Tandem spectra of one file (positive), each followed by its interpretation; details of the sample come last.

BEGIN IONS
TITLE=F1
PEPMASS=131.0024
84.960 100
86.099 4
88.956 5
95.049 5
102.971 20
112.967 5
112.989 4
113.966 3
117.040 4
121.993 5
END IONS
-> Reads as inorganic or metal-containing ion. Observed at 2.1 min.

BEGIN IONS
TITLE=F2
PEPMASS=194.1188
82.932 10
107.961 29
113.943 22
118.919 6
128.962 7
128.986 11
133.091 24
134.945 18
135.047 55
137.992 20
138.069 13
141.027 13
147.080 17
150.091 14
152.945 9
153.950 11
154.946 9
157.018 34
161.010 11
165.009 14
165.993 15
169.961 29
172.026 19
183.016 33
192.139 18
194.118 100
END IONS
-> Ion formula probably C11H16NO2+. A better scan would help confirm this. Some main peaks are unassigned, so the spectrum may be mixed. Observed at 3.2 min.

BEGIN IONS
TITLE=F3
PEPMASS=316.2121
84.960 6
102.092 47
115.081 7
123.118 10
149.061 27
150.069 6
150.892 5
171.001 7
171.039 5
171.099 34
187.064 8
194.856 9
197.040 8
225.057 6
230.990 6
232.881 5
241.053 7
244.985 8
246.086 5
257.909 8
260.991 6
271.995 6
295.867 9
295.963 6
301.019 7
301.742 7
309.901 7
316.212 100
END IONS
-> Ion formula probably C16H30NO5+. Observed at 3.6 min.

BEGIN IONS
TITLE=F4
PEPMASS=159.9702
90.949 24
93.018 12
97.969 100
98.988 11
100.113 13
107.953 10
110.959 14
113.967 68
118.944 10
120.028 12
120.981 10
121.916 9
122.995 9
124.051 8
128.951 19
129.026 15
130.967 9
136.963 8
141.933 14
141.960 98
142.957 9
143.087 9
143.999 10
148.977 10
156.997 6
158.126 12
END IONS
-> Reads as inorganic or metal-containing ion. Observed at 2.5 min.

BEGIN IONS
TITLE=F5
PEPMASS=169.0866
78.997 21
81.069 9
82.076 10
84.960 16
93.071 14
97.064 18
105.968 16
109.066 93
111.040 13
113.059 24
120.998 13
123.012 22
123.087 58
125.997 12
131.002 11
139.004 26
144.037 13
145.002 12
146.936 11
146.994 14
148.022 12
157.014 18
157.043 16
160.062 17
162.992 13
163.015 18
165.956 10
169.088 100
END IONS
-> The ion is C9H13O3+. A better scan would help confirm this. Some main peaks are unassigned, so the spectrum may be mixed. Observed at 3.3 min.

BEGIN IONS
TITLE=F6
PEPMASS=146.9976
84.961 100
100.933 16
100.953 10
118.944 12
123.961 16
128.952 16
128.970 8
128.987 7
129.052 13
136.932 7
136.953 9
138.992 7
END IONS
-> Reads as inorganic or metal-containing ion. Observed at 2.0 min.

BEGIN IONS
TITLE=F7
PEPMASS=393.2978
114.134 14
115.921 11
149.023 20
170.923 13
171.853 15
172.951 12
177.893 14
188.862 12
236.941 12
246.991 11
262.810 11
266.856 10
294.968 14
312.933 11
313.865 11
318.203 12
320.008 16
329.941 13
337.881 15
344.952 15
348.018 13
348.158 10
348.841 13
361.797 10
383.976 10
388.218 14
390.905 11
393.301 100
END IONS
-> The ion is C22H42NaO4+. This ion alone may not settle the call. Some main peaks are unassigned, so the spectrum may be mixed. Observed at 2.8 min.

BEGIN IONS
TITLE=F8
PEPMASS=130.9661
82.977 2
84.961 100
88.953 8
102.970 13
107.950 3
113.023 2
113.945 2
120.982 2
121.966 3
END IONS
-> Reads as inorganic or metal-containing ion. A better scan would help confirm this. Observed at 2.2 min.

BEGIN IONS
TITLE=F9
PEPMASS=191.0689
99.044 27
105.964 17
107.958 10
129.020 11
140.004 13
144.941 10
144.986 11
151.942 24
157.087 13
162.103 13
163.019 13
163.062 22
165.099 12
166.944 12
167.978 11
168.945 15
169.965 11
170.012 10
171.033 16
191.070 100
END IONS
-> Reads as inorganic or metal-containing ion. A better scan would help confirm this. Observed at 3.6 min.

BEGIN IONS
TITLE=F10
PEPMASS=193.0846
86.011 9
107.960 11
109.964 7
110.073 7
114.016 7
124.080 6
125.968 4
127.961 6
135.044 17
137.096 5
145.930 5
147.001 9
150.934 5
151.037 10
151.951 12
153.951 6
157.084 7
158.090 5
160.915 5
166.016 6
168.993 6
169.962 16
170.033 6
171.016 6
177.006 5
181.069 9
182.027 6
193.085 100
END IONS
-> Reads as inorganic or metal-containing ion. A better scan would help confirm this. Observed at 3.7 min.

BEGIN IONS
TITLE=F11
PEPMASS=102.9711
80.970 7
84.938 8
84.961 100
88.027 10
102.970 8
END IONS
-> Reads as inorganic or metal-containing ion. A better scan would help confirm this. Observed at 2.2 min.

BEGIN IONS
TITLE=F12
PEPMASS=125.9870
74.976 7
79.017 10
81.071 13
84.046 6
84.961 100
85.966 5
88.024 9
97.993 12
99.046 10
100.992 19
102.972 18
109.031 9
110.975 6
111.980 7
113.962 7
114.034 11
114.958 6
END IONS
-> Reads as inorganic or metal-containing ion. A better scan would help confirm this. Observed at 3.1 min.

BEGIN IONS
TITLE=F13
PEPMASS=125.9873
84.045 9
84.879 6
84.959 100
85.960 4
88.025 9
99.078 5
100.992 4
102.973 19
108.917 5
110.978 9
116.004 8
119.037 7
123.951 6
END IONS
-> Reads as inorganic or metal-containing ion. Observed at 3.7 min.

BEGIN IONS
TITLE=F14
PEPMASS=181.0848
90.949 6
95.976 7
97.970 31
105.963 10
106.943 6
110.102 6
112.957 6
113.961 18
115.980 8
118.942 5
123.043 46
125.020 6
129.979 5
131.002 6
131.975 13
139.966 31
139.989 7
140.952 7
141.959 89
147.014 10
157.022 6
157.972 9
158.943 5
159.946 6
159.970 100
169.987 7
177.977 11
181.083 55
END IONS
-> Reads as inorganic or metal-containing ion. Observed at 2.9 min.

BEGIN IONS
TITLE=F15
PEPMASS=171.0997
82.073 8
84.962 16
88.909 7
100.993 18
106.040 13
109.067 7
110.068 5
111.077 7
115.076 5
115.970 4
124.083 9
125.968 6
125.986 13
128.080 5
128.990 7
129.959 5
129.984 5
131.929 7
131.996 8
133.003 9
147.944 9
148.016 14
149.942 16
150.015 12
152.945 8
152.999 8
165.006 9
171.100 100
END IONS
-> Ion formula probably C7H16NaO3+. This ion alone may not settle the call. Observed at 3.4 min.

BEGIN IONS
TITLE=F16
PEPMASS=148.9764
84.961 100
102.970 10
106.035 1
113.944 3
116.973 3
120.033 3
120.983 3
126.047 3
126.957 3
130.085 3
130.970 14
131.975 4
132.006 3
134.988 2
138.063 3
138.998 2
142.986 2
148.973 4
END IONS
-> Likely iron adduct ion: FeC2H7NO3+. Observed at 2.1 min.

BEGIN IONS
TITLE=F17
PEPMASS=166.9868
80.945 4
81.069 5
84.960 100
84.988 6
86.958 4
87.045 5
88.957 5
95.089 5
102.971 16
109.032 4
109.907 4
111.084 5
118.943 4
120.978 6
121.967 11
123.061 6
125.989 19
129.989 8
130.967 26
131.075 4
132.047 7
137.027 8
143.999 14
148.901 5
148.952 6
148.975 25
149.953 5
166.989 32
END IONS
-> Reads as inorganic or metal-containing ion. Observed at 2.4 min.

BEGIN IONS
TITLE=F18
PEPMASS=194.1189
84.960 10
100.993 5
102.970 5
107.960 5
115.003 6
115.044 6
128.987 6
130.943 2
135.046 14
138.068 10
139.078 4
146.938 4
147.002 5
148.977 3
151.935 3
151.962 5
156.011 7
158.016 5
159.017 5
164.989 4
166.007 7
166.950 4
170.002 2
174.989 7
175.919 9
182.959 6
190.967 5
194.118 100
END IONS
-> Ion formula probably C11H16NO2+. A better scan would help confirm this. Observed at 2.8 min.

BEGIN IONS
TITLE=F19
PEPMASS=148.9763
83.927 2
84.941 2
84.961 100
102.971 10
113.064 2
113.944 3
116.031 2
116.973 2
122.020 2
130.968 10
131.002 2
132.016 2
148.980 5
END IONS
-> Likely iron adduct ion: FeC2H7NO3+. Observed at 2.6 min.

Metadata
Mass spectrometer: maXis 4G
This injection: run type: blank
Study: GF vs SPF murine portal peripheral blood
